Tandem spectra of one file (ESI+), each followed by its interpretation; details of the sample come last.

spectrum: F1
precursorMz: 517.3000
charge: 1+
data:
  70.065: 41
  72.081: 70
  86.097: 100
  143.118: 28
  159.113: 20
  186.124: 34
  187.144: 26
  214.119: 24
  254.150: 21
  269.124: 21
Best ion formula, uncertain: C22H41N6O8+. This ion alone may not settle the call. (p = 0.70). Eluted at 139 s.
Peak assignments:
- 254.150 C12H20N3O3+
- 214.119 C9H16N3O3+
- 187.144 C9H19N2O2+
- 186.124 C8H16N3O2+
- 159.113 C7H15N2O2+
- 143.118 C7H15N2O+
- 86.097 C5H12N+
- 72.081 C4H10N+
- 70.065 C4H8N+

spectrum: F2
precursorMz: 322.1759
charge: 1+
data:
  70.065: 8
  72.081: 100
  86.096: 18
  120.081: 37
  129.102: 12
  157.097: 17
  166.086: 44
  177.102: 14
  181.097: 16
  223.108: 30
Tentatively Val-Gly-Phe, CC(C)C(N)C(=O)NCC(=O)NC(Cc1ccccc1)C(=O)O or a related isomer (C16H23N3O4, [M+H]+). (p = 0.65). Eluted at 142 s.
Candidates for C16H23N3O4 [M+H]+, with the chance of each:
- Val-Gly-Phe, CC(C)C(N)C(=O)NCC(=O)NC(Cc1ccccc1)C(=O)O: 65%
- something else: 35%
Peak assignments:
- 223.108 C11H15N2O3+
- 181.097 C9H13N2O2+
- 177.102 C10H13N2O+
- 166.086 C9H12NO2+
- 157.097 C7H13N2O2+
- 129.102 C6H13N2O+
- 120.081 C8H10N+
- 86.096 C5H12N+
- 72.081 C4H10N+
- 70.065 C4H8N+

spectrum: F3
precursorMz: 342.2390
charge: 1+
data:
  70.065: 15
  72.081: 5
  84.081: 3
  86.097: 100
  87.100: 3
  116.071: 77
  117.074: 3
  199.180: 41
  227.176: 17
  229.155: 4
Tentatively Ile-Ile-Pro, CCC(C)C(N)C(=O)NC(C(=O)N1CCCC1C(=O)O)C(C)CC or a related isomer (C17H31N3O4, [M+H]+). (p = 0.53). Eluted at 143 s.
Candidates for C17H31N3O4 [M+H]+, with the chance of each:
- Ile-Ile-Pro, CCC(C)C(N)C(=O)NC(C(=O)N1CCCC1C(=O)O)C(C)CC: 25%
- Ile-Leu-Pro, CCC(C)C(N)C(=O)NC(CC(C)C)C(=O)N1CCCC1C(=O)O: 8%
- Leu-Ile-Pro, CCC(C)C(NC(=O)C(N)CC(C)C)C(=O)N1CCCC1C(=O)O: 5%
- Leu-Leu-Pro, CC(C)CC(N)C(=O)NC(CC(C)C)C(=O)N1CCCC1C(=O)O: 5%
- something else: 57%
Peak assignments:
- 227.176 C12H23N2O2+
- 199.180 C11H23N2O+
- 116.071 C5H10NO2+
- 86.097 C5H12N+
- 72.081 C4H10N+
- 70.065 C4H8N+

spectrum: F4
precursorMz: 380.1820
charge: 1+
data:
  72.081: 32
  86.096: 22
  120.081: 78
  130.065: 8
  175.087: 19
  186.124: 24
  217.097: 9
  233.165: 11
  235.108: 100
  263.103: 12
Tentatively Asp-Phe-Val, CC(C)C(NC(=O)C(Cc1ccccc1)NC(=O)C(N)CC(=O)O)C(=O)O or a related isomer (C18H25N3O6, [M+H]+). (p = 0.63). Eluted at 144 s.
Candidates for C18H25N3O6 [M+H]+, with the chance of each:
- Asp-Phe-Val, CC(C)C(NC(=O)C(Cc1ccccc1)NC(=O)C(N)CC(=O)O)C(=O)O: 63%
- something else: 37%
Peak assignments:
- 263.103 C13H15N2O4+
- 235.108 C12H15N2O3+
- 233.165 C14H21N2O+
- 217.097 C12H13N2O2+
- 186.124 C8H16N3O2+
- 175.087 C10H11N2O+
- 130.065 C9H8N+
- 120.081 C8H10N+
- 86.096 C5H12N+
- 72.081 C4H10N+

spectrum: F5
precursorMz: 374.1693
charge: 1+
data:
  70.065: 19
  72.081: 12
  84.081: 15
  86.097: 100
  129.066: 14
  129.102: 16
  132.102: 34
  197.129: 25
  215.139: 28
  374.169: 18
Low-mass fragments fit 132.102 C6H14NO2+, 129.102 C6H13N2O+, 129.066 C5H9N2O2+, 86.097 C5H12N+, 84.081 C5H10N+, 72.081 C4H10N+, 70.065 C4H8N+. Eluted at 146 s.

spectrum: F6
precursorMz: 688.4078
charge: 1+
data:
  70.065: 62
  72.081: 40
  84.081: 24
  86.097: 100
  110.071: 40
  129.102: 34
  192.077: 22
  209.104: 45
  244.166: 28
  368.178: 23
Best ion formula, uncertain: C31H58N7O8S+. A better scan would help confirm this. (p = 0.68). Eluted at 146 s.
Candidates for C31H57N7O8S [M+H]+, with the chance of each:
- CCC(C)C(NC(=O)C(NC(=O)C(N)C(C)C)C(C)O)C(=O)NC(CCSC)C(=O)N1CCCC1C(=O)NC(CCCCN)C(=O)O: 13%
- something else: 87%
Peak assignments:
- 368.178 C12H26N5O8+
- 244.166 C11H22N3O3+
- 209.104 C9H13N4O2+
- 192.077 C9H10N3O2+
- 129.102 C6H13N2O+
- 110.071 C5H8N3+
- 86.097 C5H12N+
- 84.081 C5H10N+
- 72.081 C4H10N+
- 70.065 C4H8N+

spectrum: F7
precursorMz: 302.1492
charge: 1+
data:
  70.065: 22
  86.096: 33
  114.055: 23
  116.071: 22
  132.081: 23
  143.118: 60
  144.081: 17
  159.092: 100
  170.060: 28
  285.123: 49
Likely trp-pro, NC(Cc1c[nH]c2ccccc12)C(=O)N1CCCC1C(=O)O or a close isomer (C16H19N3O3, [M+H]+). (p = 0.80). Eluted at 147 s.
Candidates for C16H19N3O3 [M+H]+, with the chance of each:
- trp-pro, NC(Cc1c[nH]c2ccccc12)C(=O)N1CCCC1C(=O)O: 80%
- something else: 20%
Peak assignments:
- 285.123 C16H17N2O3+
- 170.060 C11H8NO+
- 159.092 C10H11N2+
- 144.081 C10H10N+
- 143.118 C7H15N2O+
- 132.081 C9H10N+
- 116.071 C5H10NO2+
- 114.055 C5H8NO2+
- 86.096 C5H12N+
- 70.065 C4H8N+

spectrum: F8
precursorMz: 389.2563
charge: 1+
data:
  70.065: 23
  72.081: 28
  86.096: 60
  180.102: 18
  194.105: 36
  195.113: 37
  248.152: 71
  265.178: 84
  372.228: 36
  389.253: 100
Low-mass fragments fit 86.096 C5H12N+, 72.081 C4H10N+, 70.065 C4H8N+. Eluted at 147 s.

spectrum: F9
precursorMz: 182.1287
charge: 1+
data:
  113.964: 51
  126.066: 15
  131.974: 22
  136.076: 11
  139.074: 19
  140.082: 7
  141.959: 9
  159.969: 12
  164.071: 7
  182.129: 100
Best ion formula, uncertain: C9H16N3O+. The call may need more than this one scan. Eluted at 148 s.

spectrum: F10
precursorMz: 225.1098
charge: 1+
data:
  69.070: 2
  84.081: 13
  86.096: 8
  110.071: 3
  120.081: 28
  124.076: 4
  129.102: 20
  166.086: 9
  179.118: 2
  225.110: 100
Low-mass fragments fit 129.102 C6H13N2O+, 120.081 C8H10N+, 110.071 C5H8N3+, 86.096 C5H12N+, 84.081 C5H10N+, 69.070 C5H9+. Eluted at 149 s.

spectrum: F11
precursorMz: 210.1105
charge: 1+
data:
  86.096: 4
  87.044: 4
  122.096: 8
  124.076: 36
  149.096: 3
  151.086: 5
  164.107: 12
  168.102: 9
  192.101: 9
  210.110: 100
Low-mass fragments fit 151.086 C8H11N2O+, 122.096 C8H12N+, 87.044 C4H7O2+, 86.096 C5H12N+. Eluted at 150 s.

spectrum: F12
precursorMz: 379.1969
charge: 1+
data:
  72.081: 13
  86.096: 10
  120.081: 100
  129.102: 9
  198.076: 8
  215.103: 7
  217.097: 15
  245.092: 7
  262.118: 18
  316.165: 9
Likely Phe-Asn-Val, CC(C)C(NC(=O)C(CC(N)=O)NC(=O)C(N)Cc1ccccc1)C(=O)O or a close isomer (C18H26N4O5, [M+H]+). Likely class: Polypeptides. (p = 0.72). Eluted at 153 s.
Candidates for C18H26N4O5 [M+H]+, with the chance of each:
- Phe-Asn-Val, CC(C)C(NC(=O)C(CC(N)=O)NC(=O)C(N)Cc1ccccc1)C(=O)O: 72%
- something else: 28%
Peak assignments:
- 316.165 C17H22N3O3+
- 262.118 C13H16N3O3+
- 245.092 C13H13N2O3+
- 217.097 C12H13N2O2+
- 215.103 C9H15N2O4+
- 198.076 C9H12NO4+
- 129.102 C6H13N2O+
- 120.081 C8H10N+
- 86.096 C5H12N+
- 72.081 C4H10N+

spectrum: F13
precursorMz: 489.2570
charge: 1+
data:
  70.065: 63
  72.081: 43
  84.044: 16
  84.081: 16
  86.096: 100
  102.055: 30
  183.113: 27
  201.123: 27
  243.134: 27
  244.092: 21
C21H37N4O9+; most likely C21H36N4O9 as [M+H]+. No structure assigned. A better scan would help confirm this. (p = 0.79). Eluted at 154 s.
Peak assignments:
- 244.092 C9H14N3O5+
- 243.134 C11H19N2O4+
- 201.123 C9H17N2O3+
- 183.113 C9H15N2O2+
- 102.055 C4H8NO2+
- 86.096 C5H12N+
- 84.081 C5H10N+
- 84.044 C4H6NO+
- 72.081 C4H10N+
- 70.065 C4H8N+

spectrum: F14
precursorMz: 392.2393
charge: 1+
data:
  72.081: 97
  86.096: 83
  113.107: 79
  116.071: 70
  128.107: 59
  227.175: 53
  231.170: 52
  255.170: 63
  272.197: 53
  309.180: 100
Low-mass fragments fit 128.107 C7H14NO+, 116.071 C5H10NO2+, 113.107 C6H13N2+, 86.096 C5H12N+, 72.081 C4H10N+. Eluted at 154 s.

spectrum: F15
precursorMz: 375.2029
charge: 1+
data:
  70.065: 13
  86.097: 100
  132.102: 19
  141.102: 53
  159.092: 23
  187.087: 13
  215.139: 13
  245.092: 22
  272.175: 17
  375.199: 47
Tentatively CCC(C)C(N)C(=O)NC(Cc1c[nH]c2ccccc12)C(=O)NCC(=O)O or a related isomer (C19H26N4O4, [M+H]+). Likely class: Polypeptides. (p = 0.52). Eluted at 154 s.
Candidates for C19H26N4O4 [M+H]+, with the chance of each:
- CC(C)CC(N)C(=O)NC(Cc1c[nH]c2ccccc12)C(=O)NCC(=O)O: 30%
- CCC(C)C(N)C(=O)NC(Cc1c[nH]c2ccccc12)C(=O)NCC(=O)O: 8%
- something else: 62%
Peak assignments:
- 375.199 C19H27N4O4+ (precursor)
- 272.175 C16H22N3O+
- 245.092 C13H13N2O3+
- 215.139 C10H19N2O3+
- 187.087 C11H11N2O+
- 159.092 C10H11N2+
- 141.102 C7H13N2O+
- 132.102 C6H14NO2+
- 86.097 C5H12N+
- 70.065 C4H8N+

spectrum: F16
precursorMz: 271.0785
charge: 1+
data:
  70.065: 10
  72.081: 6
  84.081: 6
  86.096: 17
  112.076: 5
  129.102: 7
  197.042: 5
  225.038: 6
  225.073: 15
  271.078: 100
Neutral losses: CH2O2 to 225.073. Low-mass fragments fit 112.076 C6H10NO+, 84.081 C5H10N+, 70.065 C4H8N+. Eluted at 155 s.

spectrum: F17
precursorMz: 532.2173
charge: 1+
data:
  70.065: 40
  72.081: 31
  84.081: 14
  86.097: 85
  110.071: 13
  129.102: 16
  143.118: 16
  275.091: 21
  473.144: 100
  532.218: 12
Neutral losses: C3H9N to 473.144. Low-mass fragments fit 143.118 C7H15N2O+, 129.102 C6H13N2O+, 110.071 C5H8N3+, 86.097 C5H12N+, 84.081 C5H10N+, 72.081 C4H10N+, 70.065 C4H8N+. Eluted at 156 s.

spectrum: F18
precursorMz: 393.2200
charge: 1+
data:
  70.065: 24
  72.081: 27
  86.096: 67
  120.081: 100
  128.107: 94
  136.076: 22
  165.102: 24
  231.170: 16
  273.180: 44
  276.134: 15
Formula candidates: C21H33N2O3S+ 0.34. Low-mass fragments fit 165.102 C9H13N2O+, 136.076 C8H10NO+, 128.107 C7H14NO+, 120.081 C8H10N+, 86.096 C5H12N+, 72.081 C4H10N+, 70.065 C4H8N+. Eluted at 156 s.

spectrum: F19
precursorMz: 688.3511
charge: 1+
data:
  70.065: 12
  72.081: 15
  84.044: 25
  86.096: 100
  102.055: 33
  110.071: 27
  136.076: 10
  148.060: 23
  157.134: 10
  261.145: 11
Low-mass fragments fit 157.134 C8H17N2O+, 148.060 C5H10NO4+, 136.076 C8H10NO+, 110.071 C5H8N3+, 102.055 C4H8NO2+, 86.096 C5H12N+, 84.044 C4H6NO+, 72.081 C4H10N+, 70.065 C4H8N+. Eluted at 156 s.

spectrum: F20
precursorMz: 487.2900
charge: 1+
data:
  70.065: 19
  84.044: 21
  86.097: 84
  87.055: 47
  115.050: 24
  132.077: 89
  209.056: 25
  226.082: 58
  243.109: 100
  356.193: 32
Low-mass fragments fit 115.050 C4H7N2O2+, 87.055 C3H7N2O+, 86.097 C5H12N+, 84.044 C4H6NO+, 70.065 C4H8N+. Eluted at 157 s.

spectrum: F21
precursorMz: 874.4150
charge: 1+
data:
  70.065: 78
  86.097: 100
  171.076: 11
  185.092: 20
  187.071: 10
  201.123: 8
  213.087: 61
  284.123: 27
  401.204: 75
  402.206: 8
C36H60N9O16+; most likely C36H59N9O16 as [M+H]+. No structure assigned. (p = 0.72). Eluted at 159 s.
Peak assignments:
- 284.123 C12H18N3O5+
- 213.087 C9H13N2O4+
- 201.123 C9H17N2O3+
- 187.071 C7H11N2O4+
- 185.092 C8H13N2O3+
- 171.076 C7H11N2O3+
- 86.097 C5H12N+
- 70.065 C4H8N+

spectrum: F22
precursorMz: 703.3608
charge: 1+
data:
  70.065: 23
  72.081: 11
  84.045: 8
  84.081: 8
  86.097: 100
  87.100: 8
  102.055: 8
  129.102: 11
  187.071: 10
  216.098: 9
Low-mass fragments fit 129.102 C6H13N2O+, 102.055 C4H8NO2+, 86.097 C5H12N+, 84.081 C5H10N+, 84.045 C4H6NO+, 72.081 C4H10N+, 70.065 C4H8N+. Eluted at 160 s.

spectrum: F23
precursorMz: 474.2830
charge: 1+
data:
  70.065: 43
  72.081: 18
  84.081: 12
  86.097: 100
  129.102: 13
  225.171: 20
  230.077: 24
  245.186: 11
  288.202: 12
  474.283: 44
Low-mass fragments fit 129.102 C6H13N2O+, 86.097 C5H12N+, 84.081 C5H10N+, 72.081 C4H10N+, 70.065 C4H8N+. Eluted at 161 s.

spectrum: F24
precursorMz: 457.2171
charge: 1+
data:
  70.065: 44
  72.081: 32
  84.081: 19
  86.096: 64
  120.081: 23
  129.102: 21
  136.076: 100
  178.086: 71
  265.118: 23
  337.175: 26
C21H33N2O9+; most likely C21H32N2O9 as [M+H]+. No structure assigned. (p = 0.72). Eluted at 163 s.
Peak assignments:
- 337.175 C17H25N2O5+
- 265.118 C13H17N2O4+
- 178.086 C10H12NO2+
- 136.076 C8H10NO+
- 129.102 C6H13N2O+
- 120.081 C8H10N+
- 86.096 C5H12N+
- 84.081 C5H10N+
- 72.081 C4H10N+
- 70.065 C4H8N+

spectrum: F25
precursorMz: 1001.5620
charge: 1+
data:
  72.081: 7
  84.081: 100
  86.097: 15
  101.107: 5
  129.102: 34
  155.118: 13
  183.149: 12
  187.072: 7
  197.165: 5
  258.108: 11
Best ion formula, uncertain: C43H77N12O15+. Likely class: Polypeptides. (p = 0.85). Eluted at 164 s.
Peak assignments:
- 258.108 C10H16N3O5+
- 197.165 C11H21N2O+
- 187.072 C7H11N2O4+
- 183.149 C10H19N2O+
- 155.118 C8H15N2O+
- 129.102 C6H13N2O+
- 101.107 C5H13N2+
- 86.097 C5H12N+
- 84.081 C5H10N+
- 72.081 C4H10N+

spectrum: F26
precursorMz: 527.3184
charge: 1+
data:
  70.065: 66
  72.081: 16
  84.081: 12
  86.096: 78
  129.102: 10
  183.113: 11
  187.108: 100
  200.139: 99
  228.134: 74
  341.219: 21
C24H43N6O7+; most likely C24H42N6O7 as [M+H]+. No structure assigned. (p = 0.79). Eluted at 164 s.
Peak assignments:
- 341.219 C16H29N4O4+
- 228.134 C10H18N3O3+
- 200.139 C9H18N3O2+
- 187.108 C8H15N2O3+
- 183.113 C9H15N2O2+
- 129.102 C6H13N2O+
- 86.096 C5H12N+
- 84.081 C5H10N+
- 72.081 C4H10N+
- 70.065 C4H8N+

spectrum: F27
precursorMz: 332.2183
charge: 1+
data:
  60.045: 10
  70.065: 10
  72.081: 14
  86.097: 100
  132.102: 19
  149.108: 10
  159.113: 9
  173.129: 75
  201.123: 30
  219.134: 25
Tentatively Leu-Ser-Ile, CCC(C)C(NC(=O)C(CO)NC(=O)C(N)CC(C)C)C(=O)O or a related isomer (C15H29N3O5, [M+H]+). (p = 0.51). Eluted at 165 s.
Candidates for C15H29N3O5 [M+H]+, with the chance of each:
- Ile-Ser-Ile, CCC(C)C(N)C(=O)NC(CO)C(=O)NC(C(=O)O)C(C)CC: 11%
- Leu-Ser-Leu, CC(C)CC(N)C(=O)NC(CO)C(=O)NC(CC(C)C)C(=O)O: 6%
- Ile-Ser-Leu, CCC(C)C(N)C(=O)NC(CO)C(=O)NC(CC(C)C)C(=O)O: 4%
- Leu-Ser-Ile, CCC(C)C(NC(=O)C(CO)NC(=O)C(N)CC(C)C)C(=O)O: 4%
- something else: 75%
Peak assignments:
- 219.134 C9H19N2O4+
- 201.123 C9H17N2O3+
- 173.129 C8H17N2O2+
- 159.113 C7H15N2O2+
- 149.108 C9H13N2+
- 132.102 C6H14NO2+
- 86.097 C5H12N+
- 72.081 C4H10N+
- 70.065 C4H8N+
- 60.045 C2H6NO+

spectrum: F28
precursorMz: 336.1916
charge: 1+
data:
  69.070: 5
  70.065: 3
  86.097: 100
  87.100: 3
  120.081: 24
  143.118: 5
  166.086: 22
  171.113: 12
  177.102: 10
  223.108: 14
Tentatively Ile-Gly-Phe, CCC(C)C(N)C(=O)NCC(=O)NC(Cc1ccccc1)C(=O)O or a related isomer (C17H25N3O4, [M+H]+). (p = 0.61). Eluted at 166 s.
Candidates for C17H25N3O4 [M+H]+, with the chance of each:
- Ile-Gly-Phe, CCC(C)C(N)C(=O)NCC(=O)NC(Cc1ccccc1)C(=O)O: 61%
- Leu-Gly-Phe, CC(C)CC(N)C(=O)NCC(=O)NC(Cc1ccccc1)C(=O)O: 15%
- something else: 24%
Peak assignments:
- 223.108 C11H15N2O3+
- 177.102 C10H13N2O+
- 171.113 C8H15N2O2+
- 166.086 C9H12NO2+
- 143.118 C7H15N2O+
- 120.081 C8H10N+
- 86.097 C5H12N+
- 69.070 C5H9+

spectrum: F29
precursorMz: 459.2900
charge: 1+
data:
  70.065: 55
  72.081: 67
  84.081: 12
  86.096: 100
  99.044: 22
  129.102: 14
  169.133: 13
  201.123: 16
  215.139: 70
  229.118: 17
Low-mass fragments fit 169.133 C9H17N2O+, 129.102 C6H13N2O+, 99.044 C5H7O2+, 86.096 C5H12N+, 84.081 C5H10N+, 72.081 C4H10N+, 70.065 C4H8N+. Eluted at 166 s.

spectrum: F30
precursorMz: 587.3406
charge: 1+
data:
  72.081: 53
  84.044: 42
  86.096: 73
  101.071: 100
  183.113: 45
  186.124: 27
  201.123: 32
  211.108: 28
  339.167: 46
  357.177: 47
C26H47N6O9+; most likely C26H46N6O9 as [M+H]+. No structure assigned. (p = 0.78). Eluted at 169 s.
Peak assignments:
- 357.177 C15H25N4O6+
- 339.167 C15H23N4O5+
- 211.108 C10H15N2O3+
- 201.123 C9H17N2O3+
- 186.124 C8H16N3O2+
- 183.113 C9H15N2O2+
- 101.071 C4H9N2O+
- 86.096 C5H12N+
- 84.044 C4H6NO+
- 72.081 C4H10N+

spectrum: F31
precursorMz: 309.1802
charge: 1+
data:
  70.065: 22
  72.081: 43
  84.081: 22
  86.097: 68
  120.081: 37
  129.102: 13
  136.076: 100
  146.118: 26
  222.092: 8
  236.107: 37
C16H25N2O4+; most likely C16H24N2O4 as [M+H]+. No structure assigned. Likely class: Carboxylic acids and derivatives. (p = 0.86). Eluted at 171 s.
Peak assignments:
- 146.118 C7H16NO2+
- 136.076 C8H10NO+
- 129.102 C6H13N2O+
- 120.081 C8H10N+
- 86.097 C5H12N+
- 84.081 C5H10N+
- 72.081 C4H10N+
- 70.065 C4H8N+

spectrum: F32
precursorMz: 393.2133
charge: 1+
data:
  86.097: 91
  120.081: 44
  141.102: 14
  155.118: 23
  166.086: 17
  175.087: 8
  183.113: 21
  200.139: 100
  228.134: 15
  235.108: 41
Tentatively Leu-Asn-Phe, CC(C)CC(N)C(=O)NC(CC(N)=O)C(=O)NC(Cc1ccccc1)C(=O)O or a related isomer (C19H28N4O5, [M+H]+). Likely class: Polypeptides. (p = 0.52). Eluted at 172 s.
Peak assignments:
- 235.108 C12H15N2O3+
- 228.134 C10H18N3O3+
- 200.139 C9H18N3O2+
- 183.113 C9H15N2O2+
- 175.087 C10H11N2O+
- 166.086 C9H12NO2+
- 155.118 C8H15N2O+
- 141.102 C7H13N2O+
- 120.081 C8H10N+
- 86.097 C5H12N+

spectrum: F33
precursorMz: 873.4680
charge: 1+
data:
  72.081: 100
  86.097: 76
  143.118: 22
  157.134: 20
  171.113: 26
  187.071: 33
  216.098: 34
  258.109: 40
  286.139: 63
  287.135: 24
Low-mass fragments fit 171.113 C8H15N2O2+, 157.134 C8H17N2O+, 143.118 C7H15N2O+, 86.097 C5H12N+, 72.081 C4H10N+. Eluted at 172 s.

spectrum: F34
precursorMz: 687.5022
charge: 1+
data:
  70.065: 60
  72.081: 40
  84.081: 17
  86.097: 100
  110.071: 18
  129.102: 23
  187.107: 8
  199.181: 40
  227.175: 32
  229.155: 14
Low-mass fragments fit 129.102 C6H13N2O+, 110.071 C5H8N3+, 86.097 C5H12N+, 84.081 C5H10N+, 72.081 C4H10N+, 70.065 C4H8N+. Eluted at 172 s.

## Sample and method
Organism or sample type: Homo sapiens
Mass spectrometer: Q Exactive
Preparation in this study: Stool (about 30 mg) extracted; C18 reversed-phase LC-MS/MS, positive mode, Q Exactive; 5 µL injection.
This injection: material: feces; method: C18 reversed-phase, positive mode, Q Exactive; clinical group: inflammatory bowel disease
Dataset: SEED - Hyperbaric
Keywords: stool
